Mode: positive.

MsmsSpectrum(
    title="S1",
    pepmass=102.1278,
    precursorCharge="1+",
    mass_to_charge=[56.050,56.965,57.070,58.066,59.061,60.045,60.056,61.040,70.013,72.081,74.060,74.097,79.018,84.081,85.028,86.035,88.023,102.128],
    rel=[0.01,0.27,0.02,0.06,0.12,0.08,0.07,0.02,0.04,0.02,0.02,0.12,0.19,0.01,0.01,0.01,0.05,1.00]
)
Best ion formula, uncertain: C6H16N+. Retention time: 4.0 min.

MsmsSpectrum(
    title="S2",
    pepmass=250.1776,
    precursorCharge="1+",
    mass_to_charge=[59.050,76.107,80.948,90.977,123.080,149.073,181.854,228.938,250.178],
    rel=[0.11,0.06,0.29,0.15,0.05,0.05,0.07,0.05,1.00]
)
Ion formula C13H25NNaO2+; adduct and structure open. This ion alone may not settle the call. Retention time: 4.0 min.

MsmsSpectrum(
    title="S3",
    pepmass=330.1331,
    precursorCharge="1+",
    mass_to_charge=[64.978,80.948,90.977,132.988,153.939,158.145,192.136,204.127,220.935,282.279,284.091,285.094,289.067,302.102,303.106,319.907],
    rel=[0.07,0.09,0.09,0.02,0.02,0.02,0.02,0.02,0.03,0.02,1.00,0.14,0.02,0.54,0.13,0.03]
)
Tentative formulas, best first: C18H20NO5+, score 0.42. Mass differences fit C2H4 to 302.102, C2H6O to 284.091. Retention time: 3.8 min.

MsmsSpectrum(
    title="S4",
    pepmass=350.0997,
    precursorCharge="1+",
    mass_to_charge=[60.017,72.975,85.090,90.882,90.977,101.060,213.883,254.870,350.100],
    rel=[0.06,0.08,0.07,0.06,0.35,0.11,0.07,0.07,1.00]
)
Ion formula C18H17NNaO5+; adduct and structure open. This ion alone may not settle the call. Retention time: 3.9 min.

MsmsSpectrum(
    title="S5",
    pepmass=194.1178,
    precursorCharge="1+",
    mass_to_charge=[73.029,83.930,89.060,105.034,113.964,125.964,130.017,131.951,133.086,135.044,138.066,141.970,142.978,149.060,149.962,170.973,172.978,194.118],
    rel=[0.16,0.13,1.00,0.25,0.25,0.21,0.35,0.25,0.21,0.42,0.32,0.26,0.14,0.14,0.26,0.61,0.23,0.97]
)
Best ion formula, uncertain: C11H16NO2+. A better scan would help confirm this. Retention time: 3.8 min.

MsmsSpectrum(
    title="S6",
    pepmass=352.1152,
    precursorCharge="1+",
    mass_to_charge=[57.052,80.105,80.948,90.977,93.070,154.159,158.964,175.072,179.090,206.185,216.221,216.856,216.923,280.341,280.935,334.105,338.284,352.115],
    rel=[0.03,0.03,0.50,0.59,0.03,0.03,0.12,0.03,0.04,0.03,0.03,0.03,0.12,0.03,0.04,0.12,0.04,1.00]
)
Ion formula C18H19NNaO5+; adduct and structure open. This ion alone may not settle the call. Some main peaks are unassigned, so the spectrum may be mixed. Retention time: 3.8 min.

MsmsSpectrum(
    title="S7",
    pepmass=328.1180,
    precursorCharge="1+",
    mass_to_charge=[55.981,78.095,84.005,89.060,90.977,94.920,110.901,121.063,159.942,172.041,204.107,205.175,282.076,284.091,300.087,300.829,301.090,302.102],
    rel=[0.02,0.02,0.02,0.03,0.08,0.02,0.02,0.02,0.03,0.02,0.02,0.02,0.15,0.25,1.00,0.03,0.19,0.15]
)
Likely formula C18H17NO5 ([M+H]+, ion C18H18NO5+). Retention time: 3.9 min.
Peaks:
  302.102: C16H16NO5+ (C2H2 lost)
  300.087: C16H14NO5+ (C2H4 lost)
  284.091: C16H14NO4+ (C2H4O lost)
  282.076: C16H12NO4+ (C2H6O lost)

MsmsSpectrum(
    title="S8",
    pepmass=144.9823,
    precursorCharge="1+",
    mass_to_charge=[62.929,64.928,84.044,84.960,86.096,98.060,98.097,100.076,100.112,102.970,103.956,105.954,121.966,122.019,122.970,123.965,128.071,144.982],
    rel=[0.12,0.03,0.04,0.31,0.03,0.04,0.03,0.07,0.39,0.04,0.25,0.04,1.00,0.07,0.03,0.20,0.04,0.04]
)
Reads as inorganic or metal-containing ion. Retention time: 3.9 min.

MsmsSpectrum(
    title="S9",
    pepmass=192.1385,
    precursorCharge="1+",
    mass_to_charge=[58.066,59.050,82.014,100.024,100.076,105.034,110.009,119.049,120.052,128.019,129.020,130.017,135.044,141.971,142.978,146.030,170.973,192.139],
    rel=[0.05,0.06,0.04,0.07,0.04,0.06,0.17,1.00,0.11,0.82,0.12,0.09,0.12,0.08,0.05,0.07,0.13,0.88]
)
Ion formula C12H18NO+; adduct and structure open. Retention time: 4.0 min.

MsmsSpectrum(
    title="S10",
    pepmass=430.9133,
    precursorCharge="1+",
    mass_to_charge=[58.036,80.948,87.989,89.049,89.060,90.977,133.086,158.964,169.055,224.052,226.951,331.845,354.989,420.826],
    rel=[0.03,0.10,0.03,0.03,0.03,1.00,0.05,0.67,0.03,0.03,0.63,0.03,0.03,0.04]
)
Probably not a sample metabolite as such: salt cluster ion, C6H6O12Na7+. Retention time: 4.0 min.

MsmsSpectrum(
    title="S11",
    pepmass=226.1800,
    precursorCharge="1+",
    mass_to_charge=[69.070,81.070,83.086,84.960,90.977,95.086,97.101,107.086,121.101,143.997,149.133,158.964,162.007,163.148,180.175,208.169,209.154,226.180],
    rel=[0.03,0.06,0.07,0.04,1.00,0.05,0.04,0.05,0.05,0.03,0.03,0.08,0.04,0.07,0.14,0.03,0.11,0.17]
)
Best ion formula, uncertain: C13H24NO2+. Some main peaks are unassigned, so the spectrum may be mixed. Retention time: 3.8 min.

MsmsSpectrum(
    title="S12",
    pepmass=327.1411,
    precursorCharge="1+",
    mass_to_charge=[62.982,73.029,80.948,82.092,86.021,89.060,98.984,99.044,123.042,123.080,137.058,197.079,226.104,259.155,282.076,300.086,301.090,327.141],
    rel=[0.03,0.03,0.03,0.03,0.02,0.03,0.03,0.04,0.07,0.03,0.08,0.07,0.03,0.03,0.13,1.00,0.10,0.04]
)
Best ion formula, uncertain: C14H24NaO7+. A better scan would help confirm this. Some main peaks are unassigned, so the spectrum may be mixed. Retention time: 3.9 min.

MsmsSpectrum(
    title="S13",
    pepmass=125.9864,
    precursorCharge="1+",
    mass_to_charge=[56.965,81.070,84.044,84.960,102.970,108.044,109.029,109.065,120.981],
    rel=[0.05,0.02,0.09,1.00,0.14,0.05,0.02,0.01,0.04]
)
Probably not a sample metabolite as such: calcium adduct ion, CaC3H4NO2+. Retention time: 4.0 min.

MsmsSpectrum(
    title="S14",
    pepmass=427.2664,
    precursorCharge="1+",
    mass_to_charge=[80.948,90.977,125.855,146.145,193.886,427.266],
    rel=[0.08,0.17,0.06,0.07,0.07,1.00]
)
Ion formula C21H40NaO7+; adduct and structure open. This ion alone may not settle the call. Retention time: 3.9 min.

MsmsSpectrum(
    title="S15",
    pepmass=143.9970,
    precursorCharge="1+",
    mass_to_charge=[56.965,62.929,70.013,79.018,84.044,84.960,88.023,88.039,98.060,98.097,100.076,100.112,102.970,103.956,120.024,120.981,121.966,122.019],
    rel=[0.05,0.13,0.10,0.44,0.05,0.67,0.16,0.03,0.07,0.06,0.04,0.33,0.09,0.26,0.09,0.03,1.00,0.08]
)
Low-mass fragments fit 79.018 C5H3O+. Retention time: 3.9 min.

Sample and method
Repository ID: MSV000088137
